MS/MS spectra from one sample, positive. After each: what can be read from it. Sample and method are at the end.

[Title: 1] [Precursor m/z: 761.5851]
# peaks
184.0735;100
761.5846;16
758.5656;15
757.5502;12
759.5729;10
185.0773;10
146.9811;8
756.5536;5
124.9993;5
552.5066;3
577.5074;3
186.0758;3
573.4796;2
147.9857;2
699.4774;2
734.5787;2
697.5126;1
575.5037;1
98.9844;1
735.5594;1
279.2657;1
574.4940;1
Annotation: Probably PC 34:1, C42H82NO8P, as [M+H]+. The selected precursor is its M+1 isotope peak. Confidence 0.72. tR 682 s.

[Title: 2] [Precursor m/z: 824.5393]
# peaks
184.0727;100
146.9814;27
810.6058;18
821.6279;14
811.5951;12
824.5392;11 "C45H79NO10P+ (precursor)"
756.5557;10
573.4820;10
551.4946;9
649.5251;8
757.5542;8
816.6013;7
773.5062;7
822.6273;7
125.0026;6
820.6212;6
812.6160;6
697.4781;6 "C39H70O8P+"
638.5916;5
822.5498;5
185.0766;5
650.5026;4
Annotation: Ion formula probably C45H79NO10P+. Confidence 0.52. tR 682 s.

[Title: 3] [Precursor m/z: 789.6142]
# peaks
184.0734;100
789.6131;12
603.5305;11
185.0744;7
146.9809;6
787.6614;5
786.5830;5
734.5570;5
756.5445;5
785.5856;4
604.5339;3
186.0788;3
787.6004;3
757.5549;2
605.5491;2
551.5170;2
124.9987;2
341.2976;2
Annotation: Tentatively the lipid PC 36:1 (C44H86NO8P, [M+H]+). The selected precursor is its M+1 isotope peak. Confidence 0.59. tR 685 s.

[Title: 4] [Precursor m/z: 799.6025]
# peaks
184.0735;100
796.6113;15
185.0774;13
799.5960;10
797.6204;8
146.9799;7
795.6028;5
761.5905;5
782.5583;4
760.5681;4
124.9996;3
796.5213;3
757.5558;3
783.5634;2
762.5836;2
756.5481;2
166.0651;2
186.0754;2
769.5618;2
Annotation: Ion formula probably C44H84N2O8P+. This ion alone may not settle the call. Confidence 0.63. tR 685 s.

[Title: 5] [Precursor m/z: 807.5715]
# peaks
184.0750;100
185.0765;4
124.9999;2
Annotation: Probably PC 38:6, C46H80NO8P, as [M+H]+. The selected precursor is its M+1 isotope peak. Confidence 0.85. tR 687 s.

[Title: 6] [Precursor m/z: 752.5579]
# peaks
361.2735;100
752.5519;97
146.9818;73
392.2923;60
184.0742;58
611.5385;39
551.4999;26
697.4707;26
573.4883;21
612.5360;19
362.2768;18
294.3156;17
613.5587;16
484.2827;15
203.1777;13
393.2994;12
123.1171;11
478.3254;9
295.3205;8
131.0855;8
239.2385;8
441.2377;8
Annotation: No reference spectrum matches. Tentative formulas, best first: C41H80NNaO7P+ (score 0.18, explains 92%). Precursor loses C2H8NO4P to 611.5385. tR 688 s.

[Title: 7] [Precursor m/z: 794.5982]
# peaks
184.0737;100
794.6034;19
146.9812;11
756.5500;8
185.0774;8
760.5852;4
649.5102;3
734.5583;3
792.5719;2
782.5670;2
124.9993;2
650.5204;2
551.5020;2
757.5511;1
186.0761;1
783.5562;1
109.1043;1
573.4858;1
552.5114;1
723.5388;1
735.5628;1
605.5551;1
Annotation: Tentatively the lipid PC O-38:6 (C46H82NO7P, [M+H]+). The selected precursor is its M+2 isotope peak. Confidence 0.58. tR 690 s.

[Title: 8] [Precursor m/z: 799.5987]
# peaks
184.0730;100
185.0740;17
796.6149;14
760.5856;10 "C42H83NO8P+"
146.9804;10
799.6024;10 "C44H84N2O8P+ (precursor)"
795.6029;9
796.5269;8
782.5624;8
761.5888;7
797.6100;7
124.9984;7
783.5682;7 "C43H80N2O8P+"
756.5622;6
167.9768;3
781.5280;3
757.5444;3
762.6008;3
Annotation: Ion formula probably C44H84N2O8P+. This ion alone may not settle the call. Confidence 0.52. tR 691 s.

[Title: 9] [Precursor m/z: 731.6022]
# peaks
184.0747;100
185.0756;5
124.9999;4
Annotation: Composition C41H84N2O6P+; not identified further. Class: Sphingolipids. A better scan would help confirm this. Confidence 0.97. tR 692 s.

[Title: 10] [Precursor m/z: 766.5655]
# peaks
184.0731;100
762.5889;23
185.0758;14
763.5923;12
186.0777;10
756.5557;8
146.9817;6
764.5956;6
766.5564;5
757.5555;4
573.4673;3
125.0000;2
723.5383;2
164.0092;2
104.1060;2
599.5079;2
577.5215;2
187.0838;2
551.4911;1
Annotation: Ion C40H81NO10P+, likely [M+H]+ of C40H80NO10P; structure open. Class: Glycerophospholipids. A better scan would help confirm this. Confidence 0.81. tR 692 s.

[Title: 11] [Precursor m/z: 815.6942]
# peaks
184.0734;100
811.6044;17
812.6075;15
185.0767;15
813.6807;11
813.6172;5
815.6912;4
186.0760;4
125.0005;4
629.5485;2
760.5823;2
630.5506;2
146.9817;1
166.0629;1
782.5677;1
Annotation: Ion C47H96N2O6P+, likely [M+H]+ of C47H95N2O6P; structure open. A better scan would help confirm this. Confidence 0.74. tR 698 s.

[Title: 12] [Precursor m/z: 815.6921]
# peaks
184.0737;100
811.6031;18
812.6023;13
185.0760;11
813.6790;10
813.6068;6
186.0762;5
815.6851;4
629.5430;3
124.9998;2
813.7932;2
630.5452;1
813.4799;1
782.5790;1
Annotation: Tentatively the lipid SM 42:2;O2 (C47H93N2O6P, [M+H]+). The selected precursor is its M+2 isotope peak. Confidence 0.63. tR 700 s.

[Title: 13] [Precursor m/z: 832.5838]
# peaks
184.0744;100
832.5879;80 "C46H84NNaO8P+ (precursor)"
146.9816;59
649.5206;39
829.5642;19
650.5259;16
828.5618;10
124.9995;10
627.5229;10
185.0766;9
341.3081;8
773.5143;8 "C43H75NaO8P+"
469.2718;8
774.5102;7 "C42H74NNaO8P+"
650.5887;7
207.9956;7
652.5914;7
651.5239;6
489.2414;6 "C25H39NaO6P+"
628.5384;5
Annotation: Ion formula probably C46H84NNaO8P+. Class: Glycerophospholipids. Confidence 0.61. tR 705 s.

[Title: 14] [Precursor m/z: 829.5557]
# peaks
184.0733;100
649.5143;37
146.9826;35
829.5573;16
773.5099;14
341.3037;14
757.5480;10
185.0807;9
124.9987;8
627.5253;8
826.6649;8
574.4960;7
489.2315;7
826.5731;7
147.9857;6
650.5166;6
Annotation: Tentatively the lipid PC 40:9 (C48H78NO8P, [M+H]+). The selected precursor is its M+1 isotope peak. Confidence 0.58. tR 706 s.

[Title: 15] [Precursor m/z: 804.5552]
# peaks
184.0733;100
804.5615;33 "C46H79NO8P+ (precursor)"
146.9817;26
782.5660;25
756.5453;17
185.0794;10
783.5683;8
800.5231;8
577.5193;8 "C37H69O4+"
784.5614;8
757.5591;6
800.6539;6
649.5162;5
802.5483;5
573.4877;5 "C37H65O4+"
603.5446;5
723.5215;5
Annotation: Probably PC 38:7, C46H78NO8P, as [M+H]+. Confidence 0.81. tR 712 s.

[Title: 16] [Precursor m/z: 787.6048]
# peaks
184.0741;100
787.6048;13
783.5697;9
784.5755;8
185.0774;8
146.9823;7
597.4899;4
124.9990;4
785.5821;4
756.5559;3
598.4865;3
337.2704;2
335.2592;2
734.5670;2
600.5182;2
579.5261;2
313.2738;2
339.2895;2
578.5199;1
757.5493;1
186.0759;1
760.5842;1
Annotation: Composition C44H85NO8P+; not identified further. Class: Glycerophospholipids. The selected precursor is its M+1 isotope peak. Confidence 0.97. tR 718 s.

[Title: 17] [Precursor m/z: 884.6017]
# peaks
884.6046;100 "C46H87NNaO13+ (precursor)"
283.0206;7
347.0898;3
365.0940;3
601.5172;3
722.5417;2 "C38H76NO11+"
782.5675;2 "C40H80NO13+"
184.0736;2
203.0547;1 "C8H11O6+"
124.9976;1
Annotation: Tentatively the lipid Hex2Cer 34:1;O2 (C46H87NO13, [M+Na]+). A better scan would help confirm this. Confidence 0.68. tR 723 s.

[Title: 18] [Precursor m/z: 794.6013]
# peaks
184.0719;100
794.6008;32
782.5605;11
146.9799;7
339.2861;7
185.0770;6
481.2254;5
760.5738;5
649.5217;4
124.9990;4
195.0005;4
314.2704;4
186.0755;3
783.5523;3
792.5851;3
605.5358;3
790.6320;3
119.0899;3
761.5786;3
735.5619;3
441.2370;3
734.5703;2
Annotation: Ion C46H85NO7P+, likely [M+H]+ of C46H84NO7P; structure open. Class: Glycerophospholipids. A better scan would help confirm this. Confidence 0.87. tR 723 s.

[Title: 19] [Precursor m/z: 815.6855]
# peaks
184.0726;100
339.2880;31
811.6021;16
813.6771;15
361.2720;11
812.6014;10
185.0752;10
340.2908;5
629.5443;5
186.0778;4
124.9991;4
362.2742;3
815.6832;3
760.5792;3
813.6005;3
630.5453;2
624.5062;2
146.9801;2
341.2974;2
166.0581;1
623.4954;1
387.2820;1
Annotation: Ion formula probably C47H94N2O6P+. The selected precursor is its M+2 isotope peak. Confidence 0.50. tR 723 s.

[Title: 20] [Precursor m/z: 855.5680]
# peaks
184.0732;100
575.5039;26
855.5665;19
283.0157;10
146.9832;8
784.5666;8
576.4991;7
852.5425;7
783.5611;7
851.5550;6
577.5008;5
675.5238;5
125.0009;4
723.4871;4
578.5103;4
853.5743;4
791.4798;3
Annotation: Probably PC 42:10, C50H80NO8P, as [M+H]+. The selected precursor is its M+1 isotope peak. Confidence 0.70. tR 728 s.

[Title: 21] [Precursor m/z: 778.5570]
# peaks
184.0724;100
146.9817;45
599.4952;22
577.5141;15
778.5512;12 "C41H81NO10P+ (precursor)"
776.5222;7
723.4886;7
467.2570;5
387.2879;5 "C25H39O3+"
774.6336;5
600.4963;5
339.2887;4 "C21H39O3+"
340.2848;4 "C20H38NO3+"
637.5461;4
775.6281;4
185.0764;3
137.1294;3
441.2354;3
247.2432;3
239.2374;3
775.5526;3
652.4689;3
Annotation: Tentatively the lipid PS 35:0 (C41H80NO10P, [M+H]+). A better scan would help confirm this. Confidence 0.67. tR 729 s.

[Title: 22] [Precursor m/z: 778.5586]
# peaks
184.0738;100
146.9821;47
577.5221;20
599.5004;16 "C39H67O4+"
723.5012;14
778.5534;11 "C41H81NO10P+ (precursor)"
387.2928;10
774.5500;8
339.2945;7
776.5307;6
185.0778;6
441.2375;5
774.6368;5
600.5042;5
337.2751;5 "C21H37O3+"
711.5407;4
340.2918;4
338.2789;4
756.5435;4
392.2875;4
265.2570;4
757.5601;4
Annotation: Tentatively the lipid PS 35:0 (C41H80NO10P, [M+H]+). A better scan would help confirm this. Confidence 0.66. tR 731 s.

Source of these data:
Organism: Homo sapiens
Acquired on: maXis
Run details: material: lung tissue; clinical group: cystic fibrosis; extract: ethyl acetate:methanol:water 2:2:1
Data set: Cystic Fibrosis Human lung tissue
Accession: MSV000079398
